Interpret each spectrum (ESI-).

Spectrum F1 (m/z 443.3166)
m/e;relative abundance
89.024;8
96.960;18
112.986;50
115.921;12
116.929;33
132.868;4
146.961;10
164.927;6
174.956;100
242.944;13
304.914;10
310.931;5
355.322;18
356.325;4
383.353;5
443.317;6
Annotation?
Ion formula probably C28H43O4-. This spectrum alone may not be enough to confirm it. Some main peaks are unassigned, so the spectrum may be mixed.

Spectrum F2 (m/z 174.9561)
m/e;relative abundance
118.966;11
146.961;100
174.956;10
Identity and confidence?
Probably not a sample metabolite as such: calcium adduct ion, CaC3H3O6-. Estimated probability 0.89.

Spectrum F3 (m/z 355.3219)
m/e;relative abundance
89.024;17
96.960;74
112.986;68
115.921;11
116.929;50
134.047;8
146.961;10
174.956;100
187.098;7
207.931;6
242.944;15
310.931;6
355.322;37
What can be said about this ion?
By mass alone: 134.047 C5H4N5-, 89.024 C3H5O3-.

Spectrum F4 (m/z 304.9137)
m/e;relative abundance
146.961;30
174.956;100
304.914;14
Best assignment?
Reads as inorganic or metal-containing ion. This scan alone may not settle the call. Estimated probability 0.78.

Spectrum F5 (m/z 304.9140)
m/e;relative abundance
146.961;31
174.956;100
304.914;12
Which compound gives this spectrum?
Reads as inorganic or metal-containing ion. This scan alone may not settle the call. Estimated probability 0.78.

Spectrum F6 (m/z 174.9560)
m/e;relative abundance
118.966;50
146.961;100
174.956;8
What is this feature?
Probably not a sample metabolite as such: calcium adduct ion, CaC3H3O6-. This scan alone may not settle the call. Estimated probability 0.87.

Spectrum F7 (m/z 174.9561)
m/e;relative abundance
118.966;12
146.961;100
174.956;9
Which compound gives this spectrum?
Probably not a sample metabolite as such: calcium adduct ion, CaC3H3O6-. Estimated probability 0.89.

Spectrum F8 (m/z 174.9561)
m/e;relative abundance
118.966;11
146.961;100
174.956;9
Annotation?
Probably not a sample metabolite as such: calcium adduct ion, CaC3H3O6-. Estimated probability 0.89.

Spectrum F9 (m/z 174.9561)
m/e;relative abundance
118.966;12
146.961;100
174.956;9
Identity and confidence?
Probably not a sample metabolite as such: calcium adduct ion, CaC3H3O6-. Estimated probability 0.89.
